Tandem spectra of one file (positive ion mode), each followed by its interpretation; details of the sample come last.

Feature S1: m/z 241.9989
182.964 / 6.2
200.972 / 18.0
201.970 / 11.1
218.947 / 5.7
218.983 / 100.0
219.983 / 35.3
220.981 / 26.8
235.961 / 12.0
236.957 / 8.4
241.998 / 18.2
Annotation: Reads as inorganic or metal-containing ion. RT 0.2 min.

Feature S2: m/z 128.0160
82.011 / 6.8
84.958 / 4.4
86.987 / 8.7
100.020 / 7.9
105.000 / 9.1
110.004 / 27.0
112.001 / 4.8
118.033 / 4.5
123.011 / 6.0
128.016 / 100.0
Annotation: The ion is C5H6NOS+. RT 0.2 min.

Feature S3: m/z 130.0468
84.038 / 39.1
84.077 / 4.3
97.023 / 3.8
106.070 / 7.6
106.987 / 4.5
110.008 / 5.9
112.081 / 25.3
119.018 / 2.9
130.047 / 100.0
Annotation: The ion is C3H9NNaO3+. A better scan would help confirm this. RT 0.3 min.

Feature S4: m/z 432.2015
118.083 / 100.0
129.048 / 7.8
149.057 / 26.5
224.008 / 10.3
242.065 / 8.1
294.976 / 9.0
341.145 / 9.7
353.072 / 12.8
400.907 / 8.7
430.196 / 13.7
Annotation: Ion formula probably C23H30NO7+. A better scan would help confirm this. RT 0.3 min.

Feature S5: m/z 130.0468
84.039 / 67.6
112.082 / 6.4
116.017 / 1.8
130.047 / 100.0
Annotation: The ion is C3H9NNaO3+. A better scan would help confirm this. RT 0.3 min.

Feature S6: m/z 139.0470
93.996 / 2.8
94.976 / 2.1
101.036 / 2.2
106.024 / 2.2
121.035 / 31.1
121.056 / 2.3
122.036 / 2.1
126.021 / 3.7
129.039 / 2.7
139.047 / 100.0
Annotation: The ion is C4H8N2NaO2+. A better scan would help confirm this. RT 0.3 min.

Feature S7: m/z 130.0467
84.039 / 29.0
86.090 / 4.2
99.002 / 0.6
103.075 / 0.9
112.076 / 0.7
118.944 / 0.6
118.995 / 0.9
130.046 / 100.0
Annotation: The ion is C3H9NNaO3+. A better scan would help confirm this. RT 0.4 min.

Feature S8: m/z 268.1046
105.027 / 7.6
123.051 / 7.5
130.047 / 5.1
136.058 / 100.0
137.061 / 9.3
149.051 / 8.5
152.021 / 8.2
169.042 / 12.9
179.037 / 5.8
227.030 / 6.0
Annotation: C10H14N5O4+; most likely C10H13N5O4 as [M+H]+. No structure assigned. Likely class: Purine nucleosides. RT 0.4 min.
Structure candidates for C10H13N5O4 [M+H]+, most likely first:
  0.07 Adenosine, Nc1ncnc2c1ncn2C1OC(CO)C(O)C1O
  0.03 2-(hydroxymethyl)-5-(2-imino-1H-purin-9-yl)oxolane-3,4-diol, N=c1nc2c(c[nH]1)ncn2C1OC(CO)C(O)C1O
  0.90 none of these

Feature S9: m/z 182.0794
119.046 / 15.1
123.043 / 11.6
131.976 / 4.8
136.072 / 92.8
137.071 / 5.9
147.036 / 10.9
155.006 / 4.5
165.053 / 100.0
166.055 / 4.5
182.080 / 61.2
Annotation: The ion is C9H12NO3+. A better scan would help confirm this. RT 0.4 min.

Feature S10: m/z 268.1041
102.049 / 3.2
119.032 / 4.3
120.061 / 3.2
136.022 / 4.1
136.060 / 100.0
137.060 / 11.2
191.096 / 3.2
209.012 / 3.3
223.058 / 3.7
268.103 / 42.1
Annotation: Likely Adenosine, Nc1ncnc2c1ncn2C1OC(CO)C(O)C1O (C10H13N5O4, [M+H]+). RT 0.4 min.
Structure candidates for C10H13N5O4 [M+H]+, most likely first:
  0.75 Adenosine, Nc1ncnc2c1ncn2C1OC(CO)C(O)C1O
  0.25 none of these
Peak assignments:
  119.032: C4H7O4+
  268.103: C10H14N5O4+ precursor

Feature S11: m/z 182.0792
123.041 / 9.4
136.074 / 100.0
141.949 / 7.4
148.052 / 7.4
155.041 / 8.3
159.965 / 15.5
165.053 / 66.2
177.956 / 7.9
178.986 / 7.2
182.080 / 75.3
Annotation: Likely Tyrosine, NC(Cc1ccc(O)cc1)C(=O)O (C9H11NO3, [M+H]+). Likely class: Carboxylic acids and derivatives. A better scan would help confirm this. RT 0.4 min.
Structure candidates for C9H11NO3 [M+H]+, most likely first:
  0.90 Tyrosine, NC(Cc1ccc(O)cc1)C(=O)O
  0.10 none of these
Peak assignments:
  136.074: C8H10NO+ tyrosine immonium
  165.053: C9H9O3+ loss of NH3
  182.080: C9H12NO3+ precursor

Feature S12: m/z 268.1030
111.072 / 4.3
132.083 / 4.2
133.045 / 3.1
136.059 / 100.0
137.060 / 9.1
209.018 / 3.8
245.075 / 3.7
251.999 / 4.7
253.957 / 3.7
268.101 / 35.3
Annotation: Likely Adenosine, Nc1ncnc2c1ncn2C1OC(CO)C(O)C1O (C10H13N5O4, [M+H]+). RT 0.4 min.
Structure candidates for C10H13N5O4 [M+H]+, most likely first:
  0.77 Adenosine, Nc1ncnc2c1ncn2C1OC(CO)C(O)C1O
  0.23 none of these
Peak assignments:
  136.059: C4H10NO4+
  268.101: C10H14N5O4+ precursor

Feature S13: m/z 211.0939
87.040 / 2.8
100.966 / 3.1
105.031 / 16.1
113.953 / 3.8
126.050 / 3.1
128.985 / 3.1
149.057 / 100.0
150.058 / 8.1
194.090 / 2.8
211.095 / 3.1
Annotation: Ion formula probably C11H15O4+. A better scan would help confirm this. Much of the strong signal is not assigned to this ion. RT 0.5 min.

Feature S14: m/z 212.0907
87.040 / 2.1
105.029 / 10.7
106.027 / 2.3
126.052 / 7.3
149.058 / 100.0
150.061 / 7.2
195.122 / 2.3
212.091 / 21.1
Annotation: C10H14NO4+; most likely C10H10O4 as [M+NH4]+. No structure assigned. RT 0.5 min.
Structure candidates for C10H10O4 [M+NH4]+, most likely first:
  0.19 2-formyloxyethyl benzoate, O=COCCOC(=O)c1ccccc1 (in silico)
  0.81 none of these
Peak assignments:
  149.058: C9H9O2+ loss of CH5NO2
  212.091: C10H14NO4+ precursor

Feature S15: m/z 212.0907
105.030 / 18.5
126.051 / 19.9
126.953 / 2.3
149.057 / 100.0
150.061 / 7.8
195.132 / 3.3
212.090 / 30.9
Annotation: C10H14NO4+; most likely C10H10O4 as [M+NH4]+. No structure assigned. RT 0.6 min.
Structure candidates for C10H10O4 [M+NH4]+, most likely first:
  0.19 2-formyloxyethyl benzoate, O=COCCOC(=O)c1ccccc1 (in silico)
  0.81 none of these
Peak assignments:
  149.057: C9H9O2+ loss of CH5NO2
  212.090: C10H14NO4+ precursor

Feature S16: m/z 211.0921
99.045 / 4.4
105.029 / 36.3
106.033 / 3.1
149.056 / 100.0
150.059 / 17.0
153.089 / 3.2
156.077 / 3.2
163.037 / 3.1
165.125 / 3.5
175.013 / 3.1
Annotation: Ion formula probably C9H16NaO4+. A better scan would help confirm this. RT 0.7 min.
Peak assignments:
  99.045: C5H7O2+
  105.029: C5H6NaO+
  149.056: C7H10NaO2+ loss of C2H6O2

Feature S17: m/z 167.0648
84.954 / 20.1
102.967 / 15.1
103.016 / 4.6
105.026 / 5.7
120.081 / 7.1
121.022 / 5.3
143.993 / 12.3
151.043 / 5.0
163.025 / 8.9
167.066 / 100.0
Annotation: Mass differences fit C2H6O to 121.022. Low-mass fragments fit 120.081 C8H10N+. RT 0.8 min.

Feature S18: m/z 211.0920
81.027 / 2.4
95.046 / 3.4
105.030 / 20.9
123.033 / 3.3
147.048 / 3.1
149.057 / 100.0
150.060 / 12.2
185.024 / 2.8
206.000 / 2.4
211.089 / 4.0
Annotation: Ion formula probably C9H16NaO4+. A better scan would help confirm this. RT 0.8 min.
Peak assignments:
  105.030: C5H6NaO+
  149.057: C7H10NaO2+ loss of C2H6O2

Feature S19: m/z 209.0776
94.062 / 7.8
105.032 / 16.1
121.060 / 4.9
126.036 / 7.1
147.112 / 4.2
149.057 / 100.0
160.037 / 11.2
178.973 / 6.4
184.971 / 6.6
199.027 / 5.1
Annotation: Ion formula probably C9H14NaO4+. A better scan would help confirm this. RT 1.0 min.
Peak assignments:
  121.060: C6H10NaO+ loss of C3H4O3
  149.057: C7H10NaO2+ loss of C2H4O2

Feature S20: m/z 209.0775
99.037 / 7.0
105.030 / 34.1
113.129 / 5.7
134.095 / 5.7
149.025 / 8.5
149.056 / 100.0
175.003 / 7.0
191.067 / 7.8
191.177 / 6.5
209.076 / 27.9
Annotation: Ion formula probably C9H14NaO4+. A better scan would help confirm this. RT 1.1 min.
Peak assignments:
  105.030: C5H6NaO+
  149.056: C7H10NaO2+ loss of C2H4O2
  191.067: C9H12NaO3+ loss of H2O
  209.076: C9H14NaO4+ precursor

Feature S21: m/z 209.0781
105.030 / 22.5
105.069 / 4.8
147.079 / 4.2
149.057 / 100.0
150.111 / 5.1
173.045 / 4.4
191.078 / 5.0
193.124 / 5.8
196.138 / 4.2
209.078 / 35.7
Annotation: Ion formula probably C9H14NaO4+. A better scan would help confirm this. RT 1.1 min.
Peak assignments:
  105.030: C5H6NaO+
  105.069: C8H9+
  149.057: C7H10NaO2+ loss of C2H4O2
  209.078: C9H14NaO4+ precursor

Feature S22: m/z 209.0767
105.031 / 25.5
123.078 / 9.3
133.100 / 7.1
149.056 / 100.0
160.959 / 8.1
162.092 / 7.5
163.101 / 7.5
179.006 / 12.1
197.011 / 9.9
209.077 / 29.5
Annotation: Ion formula probably C9H14NaO4+. A better scan would help confirm this. RT 1.1 min.
Peak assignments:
  123.078: C6H12NaO+ loss of C3H2O3
  149.056: C7H10NaO2+ loss of C2H4O2
  209.077: C9H14NaO4+ precursor

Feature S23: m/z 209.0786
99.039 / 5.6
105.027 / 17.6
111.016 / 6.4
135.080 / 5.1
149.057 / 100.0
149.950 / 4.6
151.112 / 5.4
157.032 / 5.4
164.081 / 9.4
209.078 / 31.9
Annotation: Ion formula probably C9H14NaO4+. RT 1.2 min.
Peak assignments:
  135.080: C9H11O+ loss of H3NaO3
  149.057: C7H10NaO2+ loss of C2H4O2
  209.078: C9H14NaO4+ precursor

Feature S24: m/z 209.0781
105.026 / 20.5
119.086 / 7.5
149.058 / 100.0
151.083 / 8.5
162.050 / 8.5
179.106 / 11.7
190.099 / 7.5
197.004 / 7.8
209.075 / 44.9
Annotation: Ion formula probably C9H14NaO4+. RT 1.2 min.
Peak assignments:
  149.058: C7H10NaO2+ loss of C2H4O2

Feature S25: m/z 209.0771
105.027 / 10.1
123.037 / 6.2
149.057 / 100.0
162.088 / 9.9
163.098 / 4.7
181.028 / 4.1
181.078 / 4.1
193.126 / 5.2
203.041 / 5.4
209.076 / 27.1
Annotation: Ion formula probably C9H14NaO4+. A better scan would help confirm this. RT 1.2 min.
Peak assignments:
  149.057: C7H10NaO2+ loss of C2H4O2
  209.076: C9H14NaO4+ precursor

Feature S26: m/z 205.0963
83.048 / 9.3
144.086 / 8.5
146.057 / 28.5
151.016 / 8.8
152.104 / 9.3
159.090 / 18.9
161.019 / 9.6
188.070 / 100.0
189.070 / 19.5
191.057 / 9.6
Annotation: [M+H]+ of C11H12N2O2; a weak lead is Tryptophan, NC(Cc1c[nH]c2ccccc12)C(=O)O or something close to it. A better scan would help confirm this. RT 1.3 min.
Structure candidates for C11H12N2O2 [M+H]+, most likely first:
  0.41 Tryptophan, NC(Cc1c[nH]c2ccccc12)C(=O)O
  0.09 2-(1H-indol-3-ylmethylamino)acetic acid, O=C(O)CNCc1c[nH]c2ccccc12
  0.50 none of these
Peak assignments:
  83.048: C5H7O+
  159.090: C10H11N2+ loss of CH2O2
  188.070: C11H10NO2+ loss of NH3

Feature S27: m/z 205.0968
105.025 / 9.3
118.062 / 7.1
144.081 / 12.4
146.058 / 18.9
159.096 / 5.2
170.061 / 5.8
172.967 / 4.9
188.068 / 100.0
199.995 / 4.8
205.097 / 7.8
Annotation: Likely Tryptophan, NC(Cc1c[nH]c2ccccc12)C(=O)O (C11H12N2O2, [M+H]+). Likely class: Indoles and derivatives. A better scan would help confirm this. RT 1.3 min.
Structure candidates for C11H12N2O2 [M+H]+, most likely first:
  0.72 Tryptophan, NC(Cc1c[nH]c2ccccc12)C(=O)O
  0.28 none of these
Peak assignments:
  144.081: C10H10N+ loss of CH3NO2
  146.058: C9H8NO+ loss of C2H5NO
  170.061: C11H8NO+ loss of H2O + NH3
  188.068: C11H10NO2+ loss of NH3
  205.097: C11H13N2O2+ precursor

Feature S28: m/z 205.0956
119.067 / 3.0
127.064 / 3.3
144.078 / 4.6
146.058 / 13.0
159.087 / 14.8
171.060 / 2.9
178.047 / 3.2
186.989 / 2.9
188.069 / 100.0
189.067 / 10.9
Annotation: Likely Tryptophan, NC(Cc1c[nH]c2ccccc12)C(=O)O (C11H12N2O2, [M+H]+). Likely class: Indoles and derivatives. A better scan would help confirm this. RT 1.3 min.
Structure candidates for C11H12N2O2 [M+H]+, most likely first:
  0.74 Tryptophan, NC(Cc1c[nH]c2ccccc12)C(=O)O
  0.26 none of these
Peak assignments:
  188.069: C11H10NO2+ loss of NH3

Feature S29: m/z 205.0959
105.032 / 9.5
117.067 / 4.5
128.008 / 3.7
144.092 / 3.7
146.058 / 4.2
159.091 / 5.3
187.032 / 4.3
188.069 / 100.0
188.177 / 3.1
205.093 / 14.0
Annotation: Likely Tryptophan, NC(Cc1c[nH]c2ccccc12)C(=O)O (C11H12N2O2, [M+H]+). Likely class: Indoles and derivatives. RT 1.3 min.
Structure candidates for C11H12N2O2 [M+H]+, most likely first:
  0.75 Tryptophan, NC(Cc1c[nH]c2ccccc12)C(=O)O
  0.25 none of these
Peak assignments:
  105.032: C7H5O+
  117.067: C4H9N2O2+ loss of C7H4
  146.058: C9H8NO+ loss of C2H5NO
  159.091: C10H11N2+ tryptophan immonium
  188.069: C11H10NO2+ loss of NH3

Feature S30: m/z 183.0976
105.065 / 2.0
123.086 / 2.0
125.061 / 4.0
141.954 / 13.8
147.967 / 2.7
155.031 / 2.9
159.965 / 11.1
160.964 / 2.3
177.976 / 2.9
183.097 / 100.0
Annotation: Reads as inorganic or metal-containing ion. A better scan would help confirm this. RT 1.4 min.

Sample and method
Species: Homo sapiens
Mass spectrometer: maXis
This injection: material: skin; clinical group: healthy
Dataset: DrugMetabolism
MassIVE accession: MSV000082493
